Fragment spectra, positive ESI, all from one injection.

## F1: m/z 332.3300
91.0543; 29 "C7H7+"
92.0558; 4
240.2675; 85 "C16H34N+ (C7H8 lost)"
241.2717; 17
282.3119; 2
312.3231; 2
332.3296; 100 "precursor"
-> Tentatively dodecyl-[(4-ethylphenyl)methyl]-dimethylazanium, CCCCCCCCCCCC[N+](C)(C)Cc1ccc(CC)cc1 or a related isomer (C23H42N, [M]+). This scan alone may not settle the call. Elutes at 506 s.
Candidates for C23H42N [M]+, with the chance of each: dodecyl-[(4-ethylphenyl)methyl]-dimethylazanium, CCCCCCCCCCCC[N+](C)(C)Cc1ccc(CC)cc1 0.54; something else 0.46

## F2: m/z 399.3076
296.2936; 1
311.2923; 19 "C20H39O2+ (CH5NaO3 lost)"
312.2963; 4
399.3074; 100 "precursor"
-> Tentatively 2-[2-[2-(2-tridecan-7-yloxyethoxy)ethoxy]ethoxy]ethanol, CCCCCCC(CCCCCC)OCCOCCOCCOCCO or a related isomer (C21H44O5, [M+Na]+). Likely class: Organooxygen compounds. Another ion of the same compound would help confirm this. Elutes at 555 s.

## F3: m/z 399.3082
292.2967; 1
311.2934; 11 "C20H39O2+ (CH5NaO3 lost)"
312.2978; 3
399.3077; 100 "precursor"
-> Tentatively 2-[2-[2-(2-tridecan-7-yloxyethoxy)ethoxy]ethoxy]ethanol, CCCCCCC(CCCCCC)OCCOCCOCCOCCO or a related isomer (C21H44O5, [M+Na]+). Likely class: Organooxygen compounds. Another ion of the same compound would help confirm this. Elutes at 556 s.

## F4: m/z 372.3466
283.2620; 100 "C18H35O2+ (C4H11NO lost)"
284.2646; 17
285.2654; 2
310.3085; 15 "C20H40NO+ (C2H6O2 lost)"
311.3142; 4
313.2676; 1
354.3379; 3
355.3388; 1
372.3452; 6 "precursor"
-> Likely formula C22H45NO3 ([M+H]+, ion C22H46NO3+). Elutes at 506 s.
Candidates for C22H46NO3 [M]+, with the chance of each: 2-hexadecanoyloxyethyl-(2-hydroxyethyl)-dimethylazanium, CCCCCCCCCCCCCCCC(=O)OCC[N+](C)(C)CCO 0.11; something else 0.89

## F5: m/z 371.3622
124.0877; 2
283.2597; 6 "C18H35O2+ (C4H12N2 lost)"
284.2618; 3
310.3101; 100 "C20H40NO+ (C2H7NO lost)"
311.3130; 21
312.3175; 2
354.3345; 13 "C22H44NO2+ (NH3 lost)"
355.3404; 3
371.3642; 6 "precursor"
-> Likely formula C22H46N2O2 ([M+H]+, ion C22H47N2O2+). Elutes at 501 s.
Candidates for C22H46N2O2 [M+H]+, with the chance of each: N-[2-(2-hydroxyethylamino)ethyl]octadecanamide, CCCCCCCCCCCCCCCCCC(=O)NCCNCCO 0.30; N-(2-aminoethyl)-N-(2-hydroxyethyl)octadecanamide, CCCCCCCCCCCCCCCCCC(=O)N(CCN)CCO 0.03; something else 0.67

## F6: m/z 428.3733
95.0865; 2
109.1004; 2
309.2787; 100 "C20H37O2+"
310.2797; 27
428.3710; 13 "precursor"
-> Tentatively CCCCCCCCC=CCCCCCCCC(=O)OCC[N+](C)(CCO)CCO or a related isomer (C25H50NO4, [M]+). Elutes at 503 s.
Candidates for C25H50NO4 [M]+, with the chance of each: CCCCCCCCC=CCCCCCCCC(=O)OCC[N+](C)(CCO)CCO 0.59; something else 0.41

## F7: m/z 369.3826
310.3062; 5
324.3247; 100 "C21H42NO+ (C2H7N lost)"
325.3281; 24
369.3806; 26 "precursor"
-> [M+H]+ of C23H48N2O; probably Stearamidopropyl dimethylamine, CCCCCCCCCCCCCCCCCC(=O)NCCCN(C)C or a near isomer. Likely class: Fatty Acyls. Elutes at 523 s.
Candidates for C23H48N2O [M+H]+, with the chance of each: Stearamidopropyl dimethylamine, CCCCCCCCCCCCCCCCCC(=O)NCCCN(C)C 0.80; something else 0.20

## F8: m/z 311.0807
92.0508; 10 "C6H6N+ (piece *c1ccc(N)cc1)"
108.0441; 39 "C6H6NO+"
109.0486; 3
141.0536; 6 "C7H9O3+"
154.0604; 9 "C6H8N3O2+ (piece *Nc1cc(OC)nc(OC)n1)"
155.0670; 5
156.0115; 26 "C6H6NO2S+ (piece *S(=O)(=O)c1ccc(N)cc1)"
156.0766; 100 "C6H10N3O2+ (piece *Nc1cc(OC)nc(OC)n1)"
157.0719; 3
173.0574; 10 "C6H9N2O4+"
218.0199; 9
245.1046; 9 "C12H13N4O2+ (H2O2S lost)"
246.1092; 6
311.0776; 12 "precursor"
-> Likely Sulfadimethoxine, COc1cc(NS(=O)(=O)c2ccc(N)cc2)nc(OC)n1 (C12H14N4O4S, [M+H]+). Likely class: Benzene and substituted derivatives. Elutes at 296 s.
Candidates for C12H14N4O4S [M+H]+, with the chance of each: Sulfadimethoxine, COc1cc(NS(=O)(=O)c2ccc(N)cc2)nc(OC)n1 0.78; sulphamoprine, COc1cc(OC)nc(NS(=O)(=O)c2ccc(N)cc2)n1 0.09; Sulfadoxine, COc1ncnc(NS(=O)(=O)c2ccc(N)cc2)c1OC 0.05; something else 0.08

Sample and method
Species named by the depositors: Homo sapiens
MS platform: maXis
Preparation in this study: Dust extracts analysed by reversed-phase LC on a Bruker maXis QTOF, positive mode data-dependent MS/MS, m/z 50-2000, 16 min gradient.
Health: no asthma
Material: child mattress dust
Study: Mattress Dust
